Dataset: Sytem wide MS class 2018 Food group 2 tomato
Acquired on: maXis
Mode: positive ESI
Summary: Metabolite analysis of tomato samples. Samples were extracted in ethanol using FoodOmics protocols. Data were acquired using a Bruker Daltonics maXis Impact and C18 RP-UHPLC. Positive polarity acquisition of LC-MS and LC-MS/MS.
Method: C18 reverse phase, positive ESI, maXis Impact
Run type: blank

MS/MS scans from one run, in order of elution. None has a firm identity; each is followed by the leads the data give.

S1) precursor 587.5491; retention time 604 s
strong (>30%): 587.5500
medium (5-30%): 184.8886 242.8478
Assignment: Composition C36H72N2NaO2+; not identified further. This ion alone may not settle the call.

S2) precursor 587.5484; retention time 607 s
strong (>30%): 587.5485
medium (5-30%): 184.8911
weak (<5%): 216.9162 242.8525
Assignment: Composition C36H72N2NaO2+; not identified further. This ion alone may not settle the call.

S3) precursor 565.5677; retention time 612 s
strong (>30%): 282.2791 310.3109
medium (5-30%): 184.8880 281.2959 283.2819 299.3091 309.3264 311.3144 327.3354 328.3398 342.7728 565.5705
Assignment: Likely N-[2-(hexadecanoylamino)ethyl]octadecanamide, CCCCCCCCCCCCCCCCCC(=O)NCCNC(=O)CCCCCCCCCCCCCCC or a close isomer (C36H72N2O2, [M+H]+). Likely class: Fatty Acyls.
Peaks: 565.5705: C36H73N2O2+ precursor; 327.3354: C20H43N2O+; 310.3109: C20H40NO+; 309.3264: C20H41N2+; 282.2791: C18H36NO+; 281.2959: C18H37N2+
Candidates for C36H72N2O2 [M+H]+, with the chance of each: N-[2-(hexadecanoylamino)ethyl]octadecanamide, CCCCCCCCCCCCCCCCCC(=O)NCCNC(=O)CCCCCCCCCCCCCCC, p=0.73; other, p=0.27

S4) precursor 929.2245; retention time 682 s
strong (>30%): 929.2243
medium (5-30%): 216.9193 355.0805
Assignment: Likely siloxane background ion. This scan alone may not settle the call.

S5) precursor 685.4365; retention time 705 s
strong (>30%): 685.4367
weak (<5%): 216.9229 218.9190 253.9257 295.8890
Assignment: Composition C42H63NaO4P+; not identified further. This ion alone may not settle the call.

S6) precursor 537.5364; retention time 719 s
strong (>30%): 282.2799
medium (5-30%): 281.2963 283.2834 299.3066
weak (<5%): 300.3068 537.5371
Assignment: [M+H]+ of C34H68N2O2; a weak lead is N-[2-(hexadecanoylamino)ethyl]hexadecanamide, CCCCCCCCCCCCCCCC(=O)NCCNC(=O)CCCCCCCCCCCCCCC or something close to it. Likely class: Fatty Acyls.
Peaks: 537.5371: C34H69N2O2+ precursor; 299.3066: C18H39N2O+; 282.2799: C18H36NO+; 281.2963: C18H37N2+
Candidates for C34H68N2O2 [M+H]+, with the chance of each: N-[2-(hexadecanoylamino)ethyl]hexadecanamide, CCCCCCCCCCCCCCCC(=O)NCCNC(=O)CCCCCCCCCCCCCCC, p=0.68; other, p=0.32

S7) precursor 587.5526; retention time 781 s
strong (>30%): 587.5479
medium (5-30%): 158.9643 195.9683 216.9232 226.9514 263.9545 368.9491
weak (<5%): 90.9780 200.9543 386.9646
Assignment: Ion formula probably C36H72N2NaO2+. This ion alone may not settle the call.

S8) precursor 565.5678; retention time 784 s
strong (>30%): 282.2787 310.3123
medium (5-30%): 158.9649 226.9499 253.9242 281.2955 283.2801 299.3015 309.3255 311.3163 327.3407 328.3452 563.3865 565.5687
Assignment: Ion formula probably C36H73N2O2+. The call may need more than this one scan.
Peaks: 565.5687: C36H73N2O2+ precursor; 310.3123: C20H40NO+; 309.3255: C20H41N2+; 282.2787: C18H36NO+; 281.2955: C18H37N2+
Candidates for C36H72N2O2 [M+H]+, with the chance of each: N-[2-(hexadecanoylamino)ethyl]octadecanamide, CCCCCCCCCCCCCCCCCC(=O)NCCNC(=O)CCCCCCCCCCCCCCC, p=0.11; CCCCCCCCCCCCCCCC(=O)NCCN(CC)C(=O)CCCCCCCCCCCCCCC (in silico), p=0.05; other, p=0.84

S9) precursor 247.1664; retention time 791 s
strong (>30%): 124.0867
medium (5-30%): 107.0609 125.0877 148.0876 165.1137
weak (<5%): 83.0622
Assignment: Ion formula probably C12H19N6+.
Peaks: 165.1137: C8H13N4+ (C4H6N2 lost); 148.0876: C8H10N3+ (C4H9N3 lost); 124.0867: C6H10N3+; 107.0609: C6H7N2+

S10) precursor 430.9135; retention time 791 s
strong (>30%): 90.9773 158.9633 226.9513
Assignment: Likely inorganic or metal-containing ion.

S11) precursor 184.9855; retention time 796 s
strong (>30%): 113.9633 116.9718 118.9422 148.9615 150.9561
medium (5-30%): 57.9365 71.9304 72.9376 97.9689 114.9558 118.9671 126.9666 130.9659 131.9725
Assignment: Likely inorganic or metal-containing ion.

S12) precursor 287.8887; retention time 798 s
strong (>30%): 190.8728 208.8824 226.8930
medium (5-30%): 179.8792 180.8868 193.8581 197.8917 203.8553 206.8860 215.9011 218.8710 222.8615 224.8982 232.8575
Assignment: Likely inorganic or metal-containing ion.

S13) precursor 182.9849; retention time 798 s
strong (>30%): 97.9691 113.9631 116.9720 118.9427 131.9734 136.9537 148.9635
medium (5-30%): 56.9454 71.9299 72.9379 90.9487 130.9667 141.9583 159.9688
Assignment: Likely inorganic or metal-containing ion.
